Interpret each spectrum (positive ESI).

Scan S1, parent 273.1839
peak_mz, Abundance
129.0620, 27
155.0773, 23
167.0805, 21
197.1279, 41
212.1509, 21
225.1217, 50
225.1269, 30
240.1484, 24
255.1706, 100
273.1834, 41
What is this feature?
[M+H]+ of C18H24O2; best candidate, uncertain: Galaxolidone, CC1COC(=O)c2cc3c(cc21)C(C)(C)C(C)C3(C)C. Much of the strong signal is not assigned to this ion. Retention time: 12.2 min. Energy setting: 15.

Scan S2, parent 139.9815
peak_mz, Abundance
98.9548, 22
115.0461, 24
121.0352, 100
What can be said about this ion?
Reads as inorganic or metal-containing ion. A better scan would help confirm this. Retention time: 12.3 min. Energy setting: 15.

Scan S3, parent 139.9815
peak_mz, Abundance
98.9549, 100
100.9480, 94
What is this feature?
Reads as inorganic or metal-containing ion. A better scan would help confirm this. Retention time: 12.3 min. Energy setting: 15.

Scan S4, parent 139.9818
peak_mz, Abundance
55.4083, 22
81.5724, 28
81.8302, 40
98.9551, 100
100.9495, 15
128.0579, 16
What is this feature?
Reads as inorganic or metal-containing ion. Retention time: 12.3 min. Energy setting: 15.

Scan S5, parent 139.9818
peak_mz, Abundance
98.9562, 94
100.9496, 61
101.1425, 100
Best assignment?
Reads as inorganic or metal-containing ion. A better scan would help confirm this. Retention time: 12.3 min. Energy setting: 15.

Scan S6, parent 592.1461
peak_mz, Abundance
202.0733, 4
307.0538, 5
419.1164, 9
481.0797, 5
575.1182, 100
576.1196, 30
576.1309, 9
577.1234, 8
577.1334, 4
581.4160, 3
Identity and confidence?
Ranked ion formulas (unconfirmed): C18H30N3O19+, score 0.25; C36H22N3O6+, score 0.08. Losses from the precursor: NH3 to 575.1182. Retention time: 12.4 min. Energy setting: 15.

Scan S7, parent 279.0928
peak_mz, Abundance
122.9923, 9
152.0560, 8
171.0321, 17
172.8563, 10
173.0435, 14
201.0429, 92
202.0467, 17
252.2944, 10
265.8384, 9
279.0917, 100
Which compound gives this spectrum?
Tentative composition C18H16OP+. Much of the strong signal is not assigned to this ion. Retention time: 12.5 min. Energy setting: 15.

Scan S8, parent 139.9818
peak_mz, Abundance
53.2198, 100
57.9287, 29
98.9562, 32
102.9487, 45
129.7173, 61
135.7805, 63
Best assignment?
Reads as inorganic or metal-containing ion. A better scan would help confirm this. Retention time: 12.5 min. Energy setting: 15.

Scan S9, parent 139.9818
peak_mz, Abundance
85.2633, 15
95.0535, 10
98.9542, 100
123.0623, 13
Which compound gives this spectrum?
Reads as inorganic or metal-containing ion. A better scan would help confirm this. Retention time: 12.6 min. Energy setting: 15.

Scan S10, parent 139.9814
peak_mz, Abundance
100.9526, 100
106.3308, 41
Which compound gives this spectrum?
Reads as inorganic or metal-containing ion. A better scan would help confirm this. Retention time: 12.7 min. Energy setting: 15.

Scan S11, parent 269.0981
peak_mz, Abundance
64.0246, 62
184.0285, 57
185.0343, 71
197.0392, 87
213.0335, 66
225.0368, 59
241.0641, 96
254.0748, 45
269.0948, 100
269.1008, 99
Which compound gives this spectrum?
Tentative composition C17H17OS+. Much of the strong signal is not assigned to this ion. Retention time: 12.7 min. Energy setting: 15.

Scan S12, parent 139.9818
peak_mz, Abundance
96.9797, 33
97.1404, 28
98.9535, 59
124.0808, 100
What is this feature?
Reads as inorganic or metal-containing ion. A better scan would help confirm this. Retention time: 12.7 min. Energy setting: 15.

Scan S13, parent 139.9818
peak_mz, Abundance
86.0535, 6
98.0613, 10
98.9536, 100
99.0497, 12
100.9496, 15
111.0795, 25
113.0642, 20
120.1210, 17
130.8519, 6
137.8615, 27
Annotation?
Reads as inorganic or metal-containing ion. A better scan would help confirm this. Retention time: 12.9 min. Energy setting: 15.

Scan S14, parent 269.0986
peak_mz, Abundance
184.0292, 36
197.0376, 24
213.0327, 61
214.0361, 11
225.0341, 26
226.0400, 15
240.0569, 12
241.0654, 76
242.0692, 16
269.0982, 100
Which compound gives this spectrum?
Tentative composition C17H17OS+. A better scan would help confirm this. Retention time: 13.2 min. Energy setting: 15.

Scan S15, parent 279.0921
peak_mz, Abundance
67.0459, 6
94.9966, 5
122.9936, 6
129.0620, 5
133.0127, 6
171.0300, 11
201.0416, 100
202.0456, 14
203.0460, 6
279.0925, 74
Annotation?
Composition C18H16OP+; not identified further. Much of the strong signal is not assigned to this ion. Retention time: 13.5 min. Energy setting: 15.

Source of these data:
Acquired on: Waters SYNAPT G2-S
